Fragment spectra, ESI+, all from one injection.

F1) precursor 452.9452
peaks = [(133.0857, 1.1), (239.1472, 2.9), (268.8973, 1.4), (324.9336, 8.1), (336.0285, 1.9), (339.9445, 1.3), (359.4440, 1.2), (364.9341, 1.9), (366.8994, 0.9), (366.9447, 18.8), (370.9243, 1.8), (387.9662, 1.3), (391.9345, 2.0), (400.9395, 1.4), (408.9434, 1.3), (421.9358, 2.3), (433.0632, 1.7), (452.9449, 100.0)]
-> Likely inorganic or metal-containing ion. Confidence 0.65. tR 3804 s.

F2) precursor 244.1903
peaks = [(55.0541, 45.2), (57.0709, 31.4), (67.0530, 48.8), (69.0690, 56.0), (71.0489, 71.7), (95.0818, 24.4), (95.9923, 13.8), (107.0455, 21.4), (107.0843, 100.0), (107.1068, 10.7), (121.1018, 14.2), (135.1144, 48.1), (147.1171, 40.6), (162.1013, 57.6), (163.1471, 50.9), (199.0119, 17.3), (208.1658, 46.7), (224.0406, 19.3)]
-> Best ion formula, uncertain: C13H26NO3+. tR 6503 s.

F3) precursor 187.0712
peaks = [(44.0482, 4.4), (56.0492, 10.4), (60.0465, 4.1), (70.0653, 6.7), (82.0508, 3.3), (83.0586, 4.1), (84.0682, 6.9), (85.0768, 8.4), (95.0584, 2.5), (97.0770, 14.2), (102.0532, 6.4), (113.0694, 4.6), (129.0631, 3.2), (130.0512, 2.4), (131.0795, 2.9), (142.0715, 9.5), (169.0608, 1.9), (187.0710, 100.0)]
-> Best ion formula, uncertain: C7H11N2O4+. This spectrum alone may not be enough to confirm it. tR 3569 s.

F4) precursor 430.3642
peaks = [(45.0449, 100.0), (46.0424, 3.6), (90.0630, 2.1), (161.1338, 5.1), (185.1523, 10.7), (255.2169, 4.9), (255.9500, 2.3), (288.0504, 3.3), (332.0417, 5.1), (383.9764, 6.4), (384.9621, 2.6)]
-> Formula candidates: C23H48N3O4+ (score 0.09, explains 37%). tR 3745 s.

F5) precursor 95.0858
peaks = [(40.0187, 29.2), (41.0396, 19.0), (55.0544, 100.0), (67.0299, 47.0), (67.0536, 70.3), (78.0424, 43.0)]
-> Composition C7H11+; not identified further. This scan alone may not settle the call. Confidence 0.98. tR 6278 s.
Fragment ions: 67.0536 = C5H7+ | 55.0544 = C4H7+

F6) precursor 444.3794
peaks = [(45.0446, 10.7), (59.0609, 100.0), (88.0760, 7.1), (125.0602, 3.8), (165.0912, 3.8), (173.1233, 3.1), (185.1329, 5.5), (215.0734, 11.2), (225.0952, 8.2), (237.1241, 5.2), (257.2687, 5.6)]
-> Formula candidates: C24H50N3O4+ (score 0.73, explains 76%). If right, neutral C24H49N3O4, [M+H]+. Assuming C24H50N3O4+: peaks explained: 185.1329 C14H17+, 88.0760 C4H10NO+, 59.0609 C2H7N2+. tR 6707 s.

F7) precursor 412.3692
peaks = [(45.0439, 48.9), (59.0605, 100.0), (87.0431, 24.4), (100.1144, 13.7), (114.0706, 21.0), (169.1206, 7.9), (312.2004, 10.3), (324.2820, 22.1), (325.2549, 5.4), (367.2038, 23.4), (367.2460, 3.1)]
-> Formula candidates: C27H46N3+ (score 0.21, explains 42%). Low-mass fragments fit 87.0431 C4H7O2+, 59.0605 C2H7N2+. tR 6836 s.

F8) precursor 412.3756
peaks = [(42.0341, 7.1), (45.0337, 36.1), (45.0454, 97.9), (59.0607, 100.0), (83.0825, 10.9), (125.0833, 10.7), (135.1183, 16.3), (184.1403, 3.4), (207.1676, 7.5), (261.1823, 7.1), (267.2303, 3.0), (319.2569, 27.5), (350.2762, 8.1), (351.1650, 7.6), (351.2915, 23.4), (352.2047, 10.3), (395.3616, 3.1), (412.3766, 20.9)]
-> Low-mass fragments fit 59.0607 C2H7N2+, 45.0337 C2H5O+, 42.0341 C2H4N+. tR 6695 s.

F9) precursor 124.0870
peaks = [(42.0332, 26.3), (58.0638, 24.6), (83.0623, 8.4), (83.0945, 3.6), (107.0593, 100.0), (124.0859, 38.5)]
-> Likely formula C6H9N3 ([M+H]+, ion C6H10N3+). Confidence 0.87. tR 5307 s.
Fragment ions: 124.0859 = precursor | 107.0593 = C6H7N2+ | 42.0332 = C2H4N+
Possible structures for C6H9N3 [M+H]+ (probability): benzene-1,3,5-triamine, Nc1cc(N)cc(N)c1 0.30 | benzene-1,2,4-triamine, Nc1ccc(N)c(N)c1 0.17 | other 0.53

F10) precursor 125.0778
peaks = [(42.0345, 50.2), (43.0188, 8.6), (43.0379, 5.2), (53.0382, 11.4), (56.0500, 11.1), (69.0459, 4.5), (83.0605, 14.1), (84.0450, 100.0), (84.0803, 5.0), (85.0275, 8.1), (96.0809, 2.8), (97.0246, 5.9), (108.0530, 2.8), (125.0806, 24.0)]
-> Not annotated. tR 6739 s.

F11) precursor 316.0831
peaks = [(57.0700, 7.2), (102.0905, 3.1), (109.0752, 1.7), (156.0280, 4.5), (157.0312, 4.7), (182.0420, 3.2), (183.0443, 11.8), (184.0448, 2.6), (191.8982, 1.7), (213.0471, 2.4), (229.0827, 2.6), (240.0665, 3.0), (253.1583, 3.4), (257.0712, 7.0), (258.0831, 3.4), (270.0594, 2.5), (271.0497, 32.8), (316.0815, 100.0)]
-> Low-mass fragments fit 109.0752 C6H9N2+, 57.0700 C4H9+. tR 3637 s.

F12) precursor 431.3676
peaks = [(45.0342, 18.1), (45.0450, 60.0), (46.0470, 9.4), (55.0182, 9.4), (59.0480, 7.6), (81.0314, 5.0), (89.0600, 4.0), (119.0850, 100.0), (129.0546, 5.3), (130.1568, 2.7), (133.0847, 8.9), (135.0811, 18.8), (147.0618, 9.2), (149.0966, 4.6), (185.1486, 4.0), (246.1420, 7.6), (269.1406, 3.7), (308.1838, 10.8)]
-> Low-mass fragments fit 135.0811 C9H11O+, 129.0546 C6H9O3+, 119.0850 C9H11+, 55.0182 C3H3O+, 45.0342 C2H5O+. tR 6246 s.

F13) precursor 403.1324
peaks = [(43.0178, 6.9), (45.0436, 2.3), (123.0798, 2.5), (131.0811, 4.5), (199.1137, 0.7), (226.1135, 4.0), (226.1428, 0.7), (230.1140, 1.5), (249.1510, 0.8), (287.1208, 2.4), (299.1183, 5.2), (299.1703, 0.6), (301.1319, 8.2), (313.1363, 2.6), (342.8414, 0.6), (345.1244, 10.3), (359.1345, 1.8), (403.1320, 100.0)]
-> Composition C14H24N2NaO10+; not identified further. tR 3751 s.

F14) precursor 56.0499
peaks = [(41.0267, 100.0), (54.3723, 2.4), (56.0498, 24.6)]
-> Best ion formula, uncertain: C3H6N+. May be an in-source fragment. Confidence 0.72. tR 3784 s.

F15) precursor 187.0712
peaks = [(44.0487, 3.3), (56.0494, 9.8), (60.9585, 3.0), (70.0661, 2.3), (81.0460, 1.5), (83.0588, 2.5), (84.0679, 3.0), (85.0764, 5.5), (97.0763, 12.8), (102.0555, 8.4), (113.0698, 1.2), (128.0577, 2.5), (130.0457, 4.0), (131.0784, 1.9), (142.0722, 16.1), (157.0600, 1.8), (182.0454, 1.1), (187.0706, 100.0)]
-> Composition C7H11N2O4+; not identified further. Class: Carboxylic acids and derivatives. Confidence 0.99. tR 3796 s.
Fragment ions: 187.0706 = precursor | 157.0600 = C6H9N2O3+ | 102.0555 = C4H8NO2+ | 97.0763 = C5H9N2+ | 85.0764 = C4H9N2+ | 56.0494 = C3H6N+ | 44.0487 = C2H6N+

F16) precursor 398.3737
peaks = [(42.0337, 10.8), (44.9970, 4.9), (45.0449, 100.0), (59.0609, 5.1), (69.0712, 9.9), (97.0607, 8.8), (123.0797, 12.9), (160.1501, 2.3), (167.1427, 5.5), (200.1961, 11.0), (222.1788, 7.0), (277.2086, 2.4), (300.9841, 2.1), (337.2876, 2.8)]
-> Formula candidates: C23H48N3O2+ (score 0.41, explains 55%). Low-mass fragments fit 59.0609 C2H7N2+, 42.0337 C2H4N+. tR 6728 s.

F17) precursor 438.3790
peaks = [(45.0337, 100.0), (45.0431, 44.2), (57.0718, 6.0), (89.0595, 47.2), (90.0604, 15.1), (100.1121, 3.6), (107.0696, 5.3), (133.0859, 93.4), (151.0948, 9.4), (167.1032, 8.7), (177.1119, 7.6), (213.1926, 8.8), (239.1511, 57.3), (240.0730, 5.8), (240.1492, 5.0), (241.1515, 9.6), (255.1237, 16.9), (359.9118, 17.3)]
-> Likely formula C23H48O6 ([M+NH4]+, ion C23H52NO6+). This scan alone may not settle the call. Confidence 0.73. tR 6585 s.
Fragment ions: 107.0696 = C4H11O3+ | 45.0337 = C2H5O+
Possible structures for C23H48O6 [M+NH4]+ (probability): 2-[2-[2-[2-(2-tridecoxyethoxy)ethoxy]ethoxy]ethoxy]ethanol, CCCCCCCCCCCCCOCCOCCOCCOCCOCCO 0.31 | other 0.69

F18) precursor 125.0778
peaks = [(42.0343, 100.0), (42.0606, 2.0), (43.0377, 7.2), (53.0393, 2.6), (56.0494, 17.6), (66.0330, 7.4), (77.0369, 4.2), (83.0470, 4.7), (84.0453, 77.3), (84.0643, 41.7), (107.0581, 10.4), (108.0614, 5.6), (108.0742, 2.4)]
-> Low-mass fragments fit 56.0494 C3H6N+. tR 6769 s.

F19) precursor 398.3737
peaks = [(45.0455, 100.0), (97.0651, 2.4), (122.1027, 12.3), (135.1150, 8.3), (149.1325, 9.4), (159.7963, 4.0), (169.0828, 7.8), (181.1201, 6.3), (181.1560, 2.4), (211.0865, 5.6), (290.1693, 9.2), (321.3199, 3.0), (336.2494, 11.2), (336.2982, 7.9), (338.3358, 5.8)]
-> Formula candidates: C23H48N3O2+ (score 0.15, explains 38%). Low-mass fragments fit 149.1325 C11H17+. tR 6276 s.

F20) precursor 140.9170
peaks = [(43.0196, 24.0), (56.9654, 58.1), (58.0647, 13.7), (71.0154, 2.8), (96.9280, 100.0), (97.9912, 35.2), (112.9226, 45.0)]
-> Likely inorganic or metal-containing ion. Confidence 0.80. tR 3812 s.

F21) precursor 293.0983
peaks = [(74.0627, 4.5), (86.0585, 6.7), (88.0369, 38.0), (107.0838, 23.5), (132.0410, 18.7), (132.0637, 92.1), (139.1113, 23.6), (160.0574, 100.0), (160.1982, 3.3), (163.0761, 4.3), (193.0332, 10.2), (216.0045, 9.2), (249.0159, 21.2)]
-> Composition C10H17N2O8+; not identified further. This scan alone may not settle the call. tR 3817 s.

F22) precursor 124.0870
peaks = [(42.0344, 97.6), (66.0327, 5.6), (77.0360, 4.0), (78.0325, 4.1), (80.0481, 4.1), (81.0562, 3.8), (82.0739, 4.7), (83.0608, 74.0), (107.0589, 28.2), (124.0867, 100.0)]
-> Composition C6H10N3+; not identified further. This scan alone may not settle the call. Confidence 0.96. tR 6415 s.
Fragment ions: 124.0867 = precursor | 83.0608 = C4H7N2+ | 42.0344 = C2H4N+

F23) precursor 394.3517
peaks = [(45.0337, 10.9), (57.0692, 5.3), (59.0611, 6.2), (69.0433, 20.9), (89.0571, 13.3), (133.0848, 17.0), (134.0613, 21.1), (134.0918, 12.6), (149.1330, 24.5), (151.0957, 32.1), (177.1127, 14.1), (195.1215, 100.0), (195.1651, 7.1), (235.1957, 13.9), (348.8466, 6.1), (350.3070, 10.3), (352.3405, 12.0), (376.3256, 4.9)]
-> Likely formula C21H44O5 ([M+NH4]+, ion C21H48NO5+). Class: Organooxygen compounds. This scan alone may not settle the call. Confidence 0.91. tR 6121 s.
Fragment ions: 195.1215 = C8H19O5+ | 151.0957 = C6H15O4+ | 149.1330 = C11H17+ | 57.0692 = C4H9+ | 45.0337 = C2H5O+
Possible structures for C21H44O5 [M+NH4]+ (probability): 2-[2-[2-(2-tridecoxyethoxy)ethoxy]ethoxy]ethanol, CCCCCCCCCCCCCOCCOCCOCCOCCO 0.12 | 2-[2-[2-(2-tridecan-7-yloxyethoxy)ethoxy]ethoxy]ethanol, CCCCCCC(CCCCCC)OCCOCCOCCOCCO 0.06 | CCCCCCCCCCCC(C)OCCOCCOCCOCCO (in silico) 0.04 | other 0.78

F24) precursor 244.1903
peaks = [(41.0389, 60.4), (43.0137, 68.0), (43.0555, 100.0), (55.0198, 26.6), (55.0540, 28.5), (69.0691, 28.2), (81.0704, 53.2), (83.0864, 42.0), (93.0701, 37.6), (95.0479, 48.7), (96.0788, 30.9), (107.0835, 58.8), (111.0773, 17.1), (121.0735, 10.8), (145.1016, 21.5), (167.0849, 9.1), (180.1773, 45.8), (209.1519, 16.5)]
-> Best ion formula, uncertain: C13H26NO3+. Another ion of the same compound would help confirm this. tR 6245 s.

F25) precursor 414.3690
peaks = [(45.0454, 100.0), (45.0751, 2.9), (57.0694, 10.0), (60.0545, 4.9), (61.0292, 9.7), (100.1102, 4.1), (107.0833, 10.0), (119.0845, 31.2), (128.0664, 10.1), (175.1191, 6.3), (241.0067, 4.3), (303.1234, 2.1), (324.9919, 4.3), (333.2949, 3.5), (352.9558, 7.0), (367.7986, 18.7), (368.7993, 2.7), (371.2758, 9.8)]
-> Low-mass fragments fit 61.0292 C2H5O2+, 57.0694 C4H9+. tR 3547 s.

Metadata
Source: Homo sapiens
Acquired on: 6545 Q-TOF LC/MS
Dose: 10 uL injection
Project: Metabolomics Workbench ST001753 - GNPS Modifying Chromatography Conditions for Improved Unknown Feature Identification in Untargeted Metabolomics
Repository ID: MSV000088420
